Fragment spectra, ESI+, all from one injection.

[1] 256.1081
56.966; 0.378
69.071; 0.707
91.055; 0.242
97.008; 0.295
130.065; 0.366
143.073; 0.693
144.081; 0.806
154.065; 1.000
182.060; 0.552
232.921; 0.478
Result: By mass alone: 144.081 C10H10N+, 130.065 C9H8N+, 91.055 C7H7+, 69.071 C5H9+. Commonly read as 130.065 (indole methylene), 91.055 (benzyl or tropylium), though other structures fit. No formula scored well. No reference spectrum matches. The spectrum may be mixed. RT 5.3 min. CE 55.

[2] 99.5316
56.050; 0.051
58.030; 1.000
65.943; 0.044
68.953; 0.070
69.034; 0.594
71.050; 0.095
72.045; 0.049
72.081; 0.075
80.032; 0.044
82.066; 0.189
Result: No formula scored well. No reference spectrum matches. The spectrum may be mixed. RT 5.3 min. CE 55.

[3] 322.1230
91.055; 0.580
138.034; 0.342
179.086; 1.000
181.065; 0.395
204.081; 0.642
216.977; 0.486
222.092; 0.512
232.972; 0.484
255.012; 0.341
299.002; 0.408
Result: Candidate ion formulas, none certain: C23H16NO+ 0.68. Assuming C23H16NO+: fragment formulas: 222.092 C15H12NO+, 204.081 C15H10N+, 181.065 C13H9O+, 179.086 C14H11+, 91.055 C7H7+. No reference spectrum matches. RT 5.3 min. CE 55.

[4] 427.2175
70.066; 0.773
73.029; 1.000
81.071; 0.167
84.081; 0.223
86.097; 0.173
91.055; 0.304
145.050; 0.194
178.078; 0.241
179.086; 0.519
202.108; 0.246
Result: By mass alone: 91.055 C7H7+, 86.097 C5H12N+, 84.081 C5H10N+, 81.071 C6H9+, 73.029 C3H5O2+, 70.066 C4H8N+. Commonly read as 91.055 (benzyl or tropylium), 86.097 (leucine or isoleucine immonium), 84.081 (lysine or pipecolate immonium), though other structures fit. No formula scored well. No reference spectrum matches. RT 5.3 min. CE 55.

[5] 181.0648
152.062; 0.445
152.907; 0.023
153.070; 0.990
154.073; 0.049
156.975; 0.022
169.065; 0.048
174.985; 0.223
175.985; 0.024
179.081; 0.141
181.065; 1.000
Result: Ion C13H9O+, likely [M+H]+ of C13H8O; structure open. RT 5.3 min. CE 55.
Peaks:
- 181.065 C13H9O+ precursor
- 153.070 C12H9+ (CO lost)
- 152.062 C12H8+•
Candidates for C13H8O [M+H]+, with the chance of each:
- Fluorenone, O=C1c2ccccc2-c2ccccc21 (0.43)
- Phenalen-1-one, O=C1C=Cc2cccc3cccc1c23 (0.06)
- none of these (0.51)

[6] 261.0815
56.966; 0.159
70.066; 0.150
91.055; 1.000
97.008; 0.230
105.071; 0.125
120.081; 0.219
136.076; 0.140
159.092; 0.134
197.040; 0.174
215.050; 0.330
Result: By mass alone: 159.092 C10H11N2+, 120.081 C8H10N+, 105.071 C8H9+, 91.055 C7H7+, 70.066 C4H8N+. Commonly read as 120.081 (phenylalanine immonium), 91.055 (benzyl or tropylium), though other structures fit. No formula scored well. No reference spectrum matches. RT 5.3 min. CE 55.

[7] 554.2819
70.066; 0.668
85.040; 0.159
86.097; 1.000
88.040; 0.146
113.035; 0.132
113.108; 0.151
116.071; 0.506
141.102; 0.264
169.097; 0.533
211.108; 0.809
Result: By mass alone: 169.097 C8H13N2O2+, 141.102 C7H13N2O+, 116.071 C5H10NO2+, 113.108 C6H13N2+, 113.035 C4H5N2O2+, 88.040 C3H6NO2+, 86.097 C5H12N+, 85.040 C3H5N2O+, 70.066 C4H8N+. Commonly read as 86.097 (leucine or isoleucine immonium), 70.066 (proline immonium), though other structures fit. No formula scored well. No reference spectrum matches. RT 5.3 min. CE 55.

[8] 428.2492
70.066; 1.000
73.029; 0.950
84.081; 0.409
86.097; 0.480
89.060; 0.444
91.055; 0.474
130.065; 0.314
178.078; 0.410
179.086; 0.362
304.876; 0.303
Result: Candidate ion formulas, none certain: C18H38NO10+ 0.73. Assuming C18H38NO10+: main product ions: 179.086 C14H11+, 91.055 C7H7+, 89.060 C4H9O2+, 73.029 C3H5O2+. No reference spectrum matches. RT 5.3 min. CE 55.

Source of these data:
Organism or sample type: Bacteroides thetaiotaomicron
Instrument: Thermo Q-Exactive HF
Strain: ATCC 29148
Time: 24 h
Treatment: 13C-labelled inulin tracer
Material: microbial cells
Method: Fmoc-derivatization-LC-HRMS
This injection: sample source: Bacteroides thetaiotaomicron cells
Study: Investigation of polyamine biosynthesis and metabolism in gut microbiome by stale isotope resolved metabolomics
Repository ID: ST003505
